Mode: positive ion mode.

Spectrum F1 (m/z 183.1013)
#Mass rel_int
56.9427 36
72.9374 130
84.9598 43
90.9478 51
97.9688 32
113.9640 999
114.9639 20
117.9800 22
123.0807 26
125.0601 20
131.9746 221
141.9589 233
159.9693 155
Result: Reads as inorganic or metal-containing ion. RT 1.0 min.

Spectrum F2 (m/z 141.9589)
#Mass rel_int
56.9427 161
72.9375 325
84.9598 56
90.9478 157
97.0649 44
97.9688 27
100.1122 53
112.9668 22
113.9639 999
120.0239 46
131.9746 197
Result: Reads as inorganic or metal-containing ion. RT 1.0 min.

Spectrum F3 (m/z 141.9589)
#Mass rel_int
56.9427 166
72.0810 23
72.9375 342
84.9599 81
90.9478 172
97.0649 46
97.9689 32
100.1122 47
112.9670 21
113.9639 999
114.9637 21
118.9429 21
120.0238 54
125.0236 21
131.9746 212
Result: Reads as inorganic or metal-containing ion. RT 0.7 min.

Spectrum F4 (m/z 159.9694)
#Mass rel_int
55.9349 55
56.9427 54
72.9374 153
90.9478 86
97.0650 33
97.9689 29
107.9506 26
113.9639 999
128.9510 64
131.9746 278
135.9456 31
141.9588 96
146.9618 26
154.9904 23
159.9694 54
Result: Reads as inorganic or metal-containing ion. RT 0.7 min.

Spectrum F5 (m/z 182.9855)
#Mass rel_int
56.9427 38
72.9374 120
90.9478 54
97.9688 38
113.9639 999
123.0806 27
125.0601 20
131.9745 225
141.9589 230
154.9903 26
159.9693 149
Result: Reads as inorganic or metal-containing ion. RT 0.8 min.

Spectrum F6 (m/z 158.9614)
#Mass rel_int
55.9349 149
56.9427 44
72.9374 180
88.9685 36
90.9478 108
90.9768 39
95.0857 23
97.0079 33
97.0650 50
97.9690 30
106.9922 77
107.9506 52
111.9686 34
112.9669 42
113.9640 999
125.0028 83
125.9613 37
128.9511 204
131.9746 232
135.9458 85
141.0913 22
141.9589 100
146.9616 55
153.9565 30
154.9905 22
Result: Reads as inorganic or metal-containing ion. RT 0.9 min.

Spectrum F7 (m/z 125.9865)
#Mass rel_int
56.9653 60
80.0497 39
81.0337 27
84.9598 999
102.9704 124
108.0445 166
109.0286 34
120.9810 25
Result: Reads as calcium adduct ion (CaC3H4NO2+). RT 0.7 min.

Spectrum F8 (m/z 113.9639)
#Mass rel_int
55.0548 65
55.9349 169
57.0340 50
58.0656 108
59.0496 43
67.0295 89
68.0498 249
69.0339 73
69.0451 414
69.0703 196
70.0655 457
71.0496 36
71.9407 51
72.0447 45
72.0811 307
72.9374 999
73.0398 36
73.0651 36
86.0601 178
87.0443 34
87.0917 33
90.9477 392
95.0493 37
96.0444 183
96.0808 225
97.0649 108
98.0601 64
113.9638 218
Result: Reads as iron adduct ion (FeC2H4NO+). RT 0.7 min.

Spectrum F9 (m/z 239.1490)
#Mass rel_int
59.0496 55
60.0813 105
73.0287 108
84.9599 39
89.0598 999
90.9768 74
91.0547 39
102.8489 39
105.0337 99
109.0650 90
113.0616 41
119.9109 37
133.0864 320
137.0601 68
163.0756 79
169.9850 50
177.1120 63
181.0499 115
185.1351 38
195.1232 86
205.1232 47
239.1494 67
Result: Tentatively pentaethylene glycol, OCCOCCOCCOCCOCCO (C10H22O6, [M+H]+). RT 1.0 min.
Peak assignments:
- 239.1494 C10H23O6+ (precursor)
- 195.1232 C8H19O5+ (C2H4O lost)
- 177.1120 C8H17O4+ (C2H6O2 lost)
- 137.0601 C8H9O2+
- 133.0864 C6H13O3+
- 109.0650 C7H9O+
- 105.0337 C7H5O+
- 89.0598 C4H9O2+
- 73.0287 C3H5O2+
- 59.0496 C3H7O+
Chance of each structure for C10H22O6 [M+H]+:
- pentaethylene glycol, OCCOCCOCCOCCOCCO 0.70
- none of these 0.30

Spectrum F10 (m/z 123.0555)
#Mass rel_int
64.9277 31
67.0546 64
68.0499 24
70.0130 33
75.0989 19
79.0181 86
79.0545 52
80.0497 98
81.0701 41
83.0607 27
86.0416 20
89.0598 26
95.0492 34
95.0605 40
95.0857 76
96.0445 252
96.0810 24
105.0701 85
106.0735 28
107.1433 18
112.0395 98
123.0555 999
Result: Tentatively Nicotinamide, NC(=O)c1cccnc1 or a related isomer (C6H6N2O, [M+H]+). RT 0.9 min.
Peak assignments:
- 123.0555 C6H7N2O+ (precursor)
- 96.0445 C5H6NO+ (HCN lost)
- 95.0605 C5H7N2+ (CO lost)
- 80.0497 C5H6N+ (HNCO lost)
- 79.0181 C5H3O+ (CH4N2 lost)
- 68.0499 C4H6N+ (C2HNO lost)
- 67.0546 C5H7+ (CN2O lost)
Chance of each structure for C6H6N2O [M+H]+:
- Nicotinamide, NC(=O)c1cccnc1 0.28
- none of these 0.72

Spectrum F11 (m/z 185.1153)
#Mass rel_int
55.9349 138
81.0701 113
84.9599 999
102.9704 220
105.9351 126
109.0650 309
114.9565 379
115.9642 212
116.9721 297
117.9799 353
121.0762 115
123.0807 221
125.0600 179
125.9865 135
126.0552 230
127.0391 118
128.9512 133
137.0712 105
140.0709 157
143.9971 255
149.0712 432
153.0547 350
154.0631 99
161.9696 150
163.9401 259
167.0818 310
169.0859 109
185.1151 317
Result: Tentative composition C8H18NaO3+. This ion alone may not settle the call. Some main peaks are unassigned, so the spectrum may be mixed. RT 1.0 min.

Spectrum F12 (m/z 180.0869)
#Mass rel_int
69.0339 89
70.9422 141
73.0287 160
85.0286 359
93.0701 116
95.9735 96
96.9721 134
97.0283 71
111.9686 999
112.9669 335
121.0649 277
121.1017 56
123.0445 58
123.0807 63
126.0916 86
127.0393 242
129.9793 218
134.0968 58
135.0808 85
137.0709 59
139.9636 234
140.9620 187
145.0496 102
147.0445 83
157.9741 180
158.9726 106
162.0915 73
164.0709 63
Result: Likely formula C6H10O5 ([M+NH4]+, ion C6H14NO5+). Some main peaks are unassigned, so the spectrum may be mixed. RT 0.7 min.

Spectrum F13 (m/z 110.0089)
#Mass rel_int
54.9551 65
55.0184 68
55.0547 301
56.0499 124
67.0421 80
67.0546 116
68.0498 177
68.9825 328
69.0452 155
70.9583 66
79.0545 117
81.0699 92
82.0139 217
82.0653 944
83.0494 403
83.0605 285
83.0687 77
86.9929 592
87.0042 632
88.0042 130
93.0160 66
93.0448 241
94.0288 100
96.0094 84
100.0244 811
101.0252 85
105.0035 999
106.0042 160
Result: Reads as magnesium adduct ion (MgC3H4NO2+). RT 1.0 min.

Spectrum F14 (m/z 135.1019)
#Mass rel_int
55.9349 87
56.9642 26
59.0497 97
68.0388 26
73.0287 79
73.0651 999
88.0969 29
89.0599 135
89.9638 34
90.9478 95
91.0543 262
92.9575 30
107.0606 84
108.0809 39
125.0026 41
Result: Tentatively 2-(2-Ethoxyethoxy)ethanol, CCOCCOCCO (C6H14O3, [M+H]+). Likely class: Organooxygen compounds. RT 0.8 min.
Peak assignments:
- 89.0599 C4H9O2+ (C2H6O lost)
- 73.0651 C4H9O+ (C2H6O2 lost)
- 73.0287 C3H5O2+ (C3H10O lost)
- 59.0497 C3H7O+ (C3H8O2 lost)
Chance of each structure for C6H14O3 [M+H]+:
- 2-(2-Ethoxyethoxy)ethanol, CCOCCOCCO 0.51
- none of these 0.49

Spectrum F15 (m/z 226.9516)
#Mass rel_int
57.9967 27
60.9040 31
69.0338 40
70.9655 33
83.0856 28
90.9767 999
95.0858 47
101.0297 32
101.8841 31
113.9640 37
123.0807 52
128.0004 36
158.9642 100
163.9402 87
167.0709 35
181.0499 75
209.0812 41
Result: Reads as inorganic or metal-containing ion. RT 0.7 min.

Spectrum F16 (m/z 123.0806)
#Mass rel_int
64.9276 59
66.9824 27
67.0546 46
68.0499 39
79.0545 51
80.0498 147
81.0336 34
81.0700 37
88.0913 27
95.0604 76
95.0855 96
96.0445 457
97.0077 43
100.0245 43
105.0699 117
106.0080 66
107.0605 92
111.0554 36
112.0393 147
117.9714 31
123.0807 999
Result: Ion formula C8H11O+; adduct and structure open. RT 1.1 min.

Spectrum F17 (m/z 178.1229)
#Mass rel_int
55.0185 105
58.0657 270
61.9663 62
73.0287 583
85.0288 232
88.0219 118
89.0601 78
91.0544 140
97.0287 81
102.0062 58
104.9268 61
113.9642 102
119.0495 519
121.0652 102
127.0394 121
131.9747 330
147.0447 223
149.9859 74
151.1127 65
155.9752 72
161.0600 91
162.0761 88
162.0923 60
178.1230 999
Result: Tentative composition C11H16NO+. RT 0.9 min.

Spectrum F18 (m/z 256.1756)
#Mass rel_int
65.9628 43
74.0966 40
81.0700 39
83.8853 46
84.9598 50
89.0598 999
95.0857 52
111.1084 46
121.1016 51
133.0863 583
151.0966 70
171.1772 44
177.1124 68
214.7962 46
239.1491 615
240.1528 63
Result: [M+NH4]+ of C10H22O6, probably pentaethylene glycol, OCCOCCOCCOCCOCCO. RT 1.0 min.
Peak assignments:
- 239.1491 C10H23O6+ (NH3 lost)
- 177.1124 C8H17O4+ (*CCOCCOCCOCCO)
- 151.0966 C6H15O4+ (*OCCOCCOCCO)
- 133.0863 C6H13O3+ (*CCOCCOCCO)
- 121.1016 C9H13+
- 95.0857 C7H11+
- 89.0598 C4H9O2+ (*CCOCCO)
Chance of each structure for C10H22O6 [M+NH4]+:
- pentaethylene glycol, OCCOCCOCCOCCOCCO 0.89
- none of these 0.11

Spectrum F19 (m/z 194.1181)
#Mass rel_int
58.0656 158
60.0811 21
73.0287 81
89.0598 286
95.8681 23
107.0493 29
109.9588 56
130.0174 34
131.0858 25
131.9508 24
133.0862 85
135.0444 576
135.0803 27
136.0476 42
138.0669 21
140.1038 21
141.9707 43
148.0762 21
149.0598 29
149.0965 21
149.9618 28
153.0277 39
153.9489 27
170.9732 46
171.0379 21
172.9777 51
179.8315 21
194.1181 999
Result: Tentative composition C11H16NO2+. RT 0.9 min.
Peak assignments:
- 194.1181 C11H16NO2+ (precursor)
- 149.0598 C9H9O2+ (C2H7N lost)
- 135.0803 C9H11O+ (C2H5NO lost)
- 135.0444 C8H7O2+ (C3H9N lost)
- 131.0858 C10H11+ (CH5NO2 lost)
- 107.0493 C7H7O+ (C4H9NO lost)
- 73.0287 C3H5O2+
- 58.0656 C3H8N+
Chance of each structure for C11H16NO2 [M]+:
- (3-carboxyphenyl)methyl-trimethylazanium, C[N+](C)(C)Cc1cccc(C(=O)O)c1 0.30
- (4-carboxyphenyl)methyl-trimethylazanium, C[N+](C)(C)Cc1ccc(C(=O)O)cc1 0.05
- none of these 0.65

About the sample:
Acquired on: Q Exactive
Study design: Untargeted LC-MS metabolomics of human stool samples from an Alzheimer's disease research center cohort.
Sample metadata: run type: pooled QC
Data set: U19 Stanford ADRC Samples
Keywords: metabolomics, stool samples
